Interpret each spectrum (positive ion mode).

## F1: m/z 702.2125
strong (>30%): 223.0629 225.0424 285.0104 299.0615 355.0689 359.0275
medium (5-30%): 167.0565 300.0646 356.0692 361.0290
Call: Likely siloxane background ion. Observed at 8.7 min.

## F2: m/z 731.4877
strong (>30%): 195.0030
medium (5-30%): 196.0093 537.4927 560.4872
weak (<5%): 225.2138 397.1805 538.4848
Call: Best ion formula, uncertain: C37H73NaO10P+. Observed at 10.0 min.
Peak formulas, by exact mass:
537.4927: C34H65O4+
195.0030: C3H9NaO6P+

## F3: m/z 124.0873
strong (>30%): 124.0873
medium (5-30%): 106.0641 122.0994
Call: Ion formula C6H10N3+; adduct and structure open. This scan alone may not settle the call. Observed at 12.2 min.

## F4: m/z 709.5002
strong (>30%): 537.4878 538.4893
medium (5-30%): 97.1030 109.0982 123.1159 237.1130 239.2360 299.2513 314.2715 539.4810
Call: C37H74O10P+; most likely C37H73O10P as [M+H]+. No structure assigned. Likely class: Glycerophospholipids. Observed at 7.9 min.
Peak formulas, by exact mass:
537.4878: C34H65O4+
239.2360: C16H31O+
237.1130: C13H17O4+
123.1159: C9H15+

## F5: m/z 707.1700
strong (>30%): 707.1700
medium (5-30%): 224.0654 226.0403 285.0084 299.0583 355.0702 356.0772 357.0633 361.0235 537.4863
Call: Likely siloxane background ion. This scan alone may not settle the call. Observed at 8.6 min.

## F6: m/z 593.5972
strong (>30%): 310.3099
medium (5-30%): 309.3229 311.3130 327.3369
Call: [M+H]+ of C38H76N2O2; a weak lead is CCCCCCCCCCCCCCCCCC(=O)NCCNC(=O)CCCCCCCCCCCCCCCCC or something close to it. This scan alone may not settle the call. Observed at 9.6 min.
Peak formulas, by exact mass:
327.3369: C20H43N2O+
310.3099: C20H40NO+
Possible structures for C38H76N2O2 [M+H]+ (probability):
CCCCCCCCCCCCCCCCCC(=O)NCCNC(=O)CCCCCCCCCCCCCCCCC 0.60
N-(2-aminoethyl)-N-octadecanoyloctadecanamide, CCCCCCCCCCCCCCCCCC(=O)N(CCN)C(=O)CCCCCCCCCCCCCCCCC 0.04
other 0.36

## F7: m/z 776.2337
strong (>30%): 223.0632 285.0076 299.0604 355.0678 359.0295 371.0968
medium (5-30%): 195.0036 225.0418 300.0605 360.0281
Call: Likely siloxane background ion. Observed at 9.0 min.

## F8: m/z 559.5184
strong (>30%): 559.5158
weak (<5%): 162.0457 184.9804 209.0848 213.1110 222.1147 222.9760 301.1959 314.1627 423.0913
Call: Ion formula C34H68N2NaO2+; adduct and structure open. This ion alone may not settle the call. Observed at 10.4 min.

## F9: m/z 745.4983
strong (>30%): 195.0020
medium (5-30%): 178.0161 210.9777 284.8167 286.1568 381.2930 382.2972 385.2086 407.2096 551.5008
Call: C38H75NaO10P+; most likely C38H75O10P as [M+Na]+. No structure assigned. Likely class: Glycerophospholipids. Observed at 7.9 min.
Peak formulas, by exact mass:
195.0020: C3H9NaO6P+

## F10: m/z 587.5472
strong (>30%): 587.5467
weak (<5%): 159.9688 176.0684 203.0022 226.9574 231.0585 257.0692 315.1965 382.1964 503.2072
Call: Ion formula C36H72N2NaO2+; adduct and structure open. This ion alone may not settle the call. Observed at 11.4 min.

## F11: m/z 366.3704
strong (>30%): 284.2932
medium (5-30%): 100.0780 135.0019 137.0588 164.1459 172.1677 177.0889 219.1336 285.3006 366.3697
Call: C24H48NO+; most likely C24H47NO as [M+H]+. No structure assigned. This scan alone may not settle the call. Observed at 8.8 min.
Peak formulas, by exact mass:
284.2932: C18H38NO+ (C6H10 lost)
Possible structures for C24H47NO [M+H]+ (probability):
N-cyclohexyloctadecanamide, CCCCCCCCCCCCCCCCCC(=O)NC1CCCCC1 0.23
other 0.77

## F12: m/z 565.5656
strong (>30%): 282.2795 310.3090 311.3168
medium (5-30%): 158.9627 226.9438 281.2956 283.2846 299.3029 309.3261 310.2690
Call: [M+H]+ of C36H72N2O2; a weak lead is N-[2-(hexadecanoylamino)ethyl]octadecanamide, CCCCCCCCCCCCCCCCCC(=O)NCCNC(=O)CCCCCCCCCCCCCCC or something close to it. This scan alone may not settle the call. Observed at 11.5 min.
Peak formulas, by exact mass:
310.3090: C20H40NO+
309.3261: C20H41N2+
282.2795: C18H36NO+
281.2956: C18H37N2+
Possible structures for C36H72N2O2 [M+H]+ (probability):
N-[2-(hexadecanoylamino)ethyl]octadecanamide, CCCCCCCCCCCCCCCCCC(=O)NCCNC(=O)CCCCCCCCCCCCCCC 0.69
other 0.31

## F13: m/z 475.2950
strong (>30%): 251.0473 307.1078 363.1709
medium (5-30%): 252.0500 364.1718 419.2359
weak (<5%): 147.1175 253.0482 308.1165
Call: C28H44O4P+; most likely C28H43O4P as [M+H]+. No structure assigned. Likely class: Organic phosphoric acids and derivatives. Observed at 7.1 min.
Peak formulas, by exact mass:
419.2359: C24H36O4P+ (C4H8 lost)
363.1709: C20H28O4P+
307.1078: C16H20O4P+
251.0473: C12H12O4P+
147.1175: C11H15+
Possible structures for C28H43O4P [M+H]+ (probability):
bis(2,4-ditert-butylphenyl) hydrogen phosphate, CC(C)(C)c1ccc(OP(=O)(O)Oc2ccc(C(C)(C)C)cc2C(C)(C)C)c(C(C)(C)C)c1 0.30
bis(2,6-ditert-butylphenyl) hydrogen phosphate, CC(C)(C)c1cccc(C(C)(C)C)c1OP(=O)(O)Oc1c(C(C)(C)C)cccc1C(C)(C)C 0.07
CC(C)(C)CC(C)(C)c1ccc(OP(=O)(O)Oc2ccc(C(C)(C)CC(C)(C)C)cc2)cc1 0.04
bis(3,5-ditert-butylphenyl) hydrogen phosphate, CC(C)(C)c1cc(OP(=O)(O)Oc2cc(C(C)(C)C)cc(C(C)(C)C)c2)cc(C(C)(C)C)c1 0.03
other 0.56

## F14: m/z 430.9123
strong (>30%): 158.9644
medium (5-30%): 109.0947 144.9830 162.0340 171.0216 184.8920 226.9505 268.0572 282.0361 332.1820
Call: Likely inorganic or metal-containing ion. This scan alone may not settle the call. Observed at 12.2 min.

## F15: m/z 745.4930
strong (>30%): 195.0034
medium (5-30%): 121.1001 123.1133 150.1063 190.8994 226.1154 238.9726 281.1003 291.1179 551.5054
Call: Best ion formula, uncertain: C38H75NaO10P+. Observed at 9.5 min.
Peak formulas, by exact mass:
195.0034: C3H9NaO6P+

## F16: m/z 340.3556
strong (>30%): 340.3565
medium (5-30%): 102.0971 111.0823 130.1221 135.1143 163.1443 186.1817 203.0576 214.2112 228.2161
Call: Best ion formula, uncertain: C22H46NO+. This scan alone may not settle the call. Observed at 8.9 min.

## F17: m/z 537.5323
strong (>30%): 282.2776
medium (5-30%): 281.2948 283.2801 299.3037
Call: [M+H]+ of C34H68N2O2; a weak lead is N-[2-(hexadecanoylamino)ethyl]hexadecanamide, CCCCCCCCCCCCCCCC(=O)NCCNC(=O)CCCCCCCCCCCCCCC or something close to it. Likely class: Fatty Acyls. Observed at 10.4 min.
Peak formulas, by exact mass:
282.2776: C18H36NO+
281.2948: C18H37N2+
Possible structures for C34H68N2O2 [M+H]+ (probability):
N-[2-(hexadecanoylamino)ethyl]hexadecanamide, CCCCCCCCCCCCCCCC(=O)NCCNC(=O)CCCCCCCCCCCCCCC 0.68
other 0.32

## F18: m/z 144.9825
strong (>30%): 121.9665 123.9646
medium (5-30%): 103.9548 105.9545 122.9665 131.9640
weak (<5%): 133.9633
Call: Likely inorganic or metal-containing ion. Observed at 12.2 min.

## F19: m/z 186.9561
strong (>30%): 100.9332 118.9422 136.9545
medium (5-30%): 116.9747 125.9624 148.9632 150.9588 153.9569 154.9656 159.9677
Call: Likely inorganic or metal-containing ion. Observed at 1.0 min.

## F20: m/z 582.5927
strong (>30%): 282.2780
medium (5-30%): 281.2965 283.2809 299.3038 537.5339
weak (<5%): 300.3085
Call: [M+NH4]+ of C36H72N2O2; a weak lead is N-[2-(hexadecanoylamino)ethyl]octadecanamide, CCCCCCCCCCCCCCCCCC(=O)NCCNC(=O)CCCCCCCCCCCCCCC or something close to it. Observed at 10.5 min.
Peak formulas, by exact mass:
537.5339: C34H69N2O2+ (C2H7N lost)
299.3038: C18H39N2O+
282.2780: C18H36NO+
281.2965: C18H37N2+
Possible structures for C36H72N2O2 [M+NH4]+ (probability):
N-[2-(hexadecanoylamino)ethyl]octadecanamide, CCCCCCCCCCCCCCCCCC(=O)NCCNC(=O)CCCCCCCCCCCCCCC 0.70
other 0.30

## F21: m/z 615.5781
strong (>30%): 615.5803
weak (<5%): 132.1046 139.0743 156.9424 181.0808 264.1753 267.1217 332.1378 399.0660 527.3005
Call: Ion formula C38H76N2NaO2+; adduct and structure open. This ion alone may not settle the call. Observed at 9.6 min.

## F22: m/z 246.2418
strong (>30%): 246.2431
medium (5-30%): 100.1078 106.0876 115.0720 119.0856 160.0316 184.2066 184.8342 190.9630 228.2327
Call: Ion formula C14H32NO2+; adduct and structure open. Observed at 4.3 min.

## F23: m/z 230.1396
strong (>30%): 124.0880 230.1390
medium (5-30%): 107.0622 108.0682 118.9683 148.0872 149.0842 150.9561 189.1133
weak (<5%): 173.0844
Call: Best ion formula, uncertain: C12H16N5+. This scan alone may not settle the call. Observed at 12.3 min.

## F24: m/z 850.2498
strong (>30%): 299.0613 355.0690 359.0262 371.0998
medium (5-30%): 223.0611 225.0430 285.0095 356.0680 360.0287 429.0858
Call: Likely siloxane background ion. Observed at 9.4 min.

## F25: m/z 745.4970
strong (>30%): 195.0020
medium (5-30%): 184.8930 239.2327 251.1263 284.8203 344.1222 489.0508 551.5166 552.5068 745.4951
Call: C38H75NaO10P+; most likely C38H75O10P as [M+Na]+. No structure assigned. Likely class: Glycerophospholipids. Observed at 8.4 min.
Peak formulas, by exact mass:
745.4951: C38H75NaO10P+ (precursor)
195.0020: C3H9NaO6P+

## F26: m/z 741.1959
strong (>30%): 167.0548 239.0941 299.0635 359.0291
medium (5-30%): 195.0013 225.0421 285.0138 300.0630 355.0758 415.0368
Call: Likely siloxane background ion. Observed at 9.0 min.

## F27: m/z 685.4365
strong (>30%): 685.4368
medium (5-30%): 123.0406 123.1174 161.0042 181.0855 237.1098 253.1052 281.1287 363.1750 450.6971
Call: Best ion formula, uncertain: C42H63NaO4P+. This ion alone may not settle the call. Observed at 10.2 min.

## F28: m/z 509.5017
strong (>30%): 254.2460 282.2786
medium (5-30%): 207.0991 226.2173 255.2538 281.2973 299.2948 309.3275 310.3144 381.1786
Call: Ion formula C32H65N2O2+; adduct and structure open. This scan alone may not settle the call. Observed at 9.7 min.

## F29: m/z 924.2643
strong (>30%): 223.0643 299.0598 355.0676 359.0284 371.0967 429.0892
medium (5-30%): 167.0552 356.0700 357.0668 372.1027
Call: Likely siloxane background ion. Observed at 9.9 min.

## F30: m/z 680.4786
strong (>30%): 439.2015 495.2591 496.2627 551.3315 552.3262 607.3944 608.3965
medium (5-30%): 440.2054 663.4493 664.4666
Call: Best ion formula, uncertain: C42H67NO4P+. Likely class: Organic phosphoric acids and derivatives. Observed at 10.3 min.
Peak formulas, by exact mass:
607.3944: C38H56O4P+ (C4H11N lost)
552.3262: C33H47NO4P+
551.3315: C34H48O4P+
439.2015: C26H32O4P+

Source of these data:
Instrument: maXis
Run type: blank
Title: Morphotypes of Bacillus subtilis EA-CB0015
Tags: Bacillus subtilis, Morphotype B. subtilis
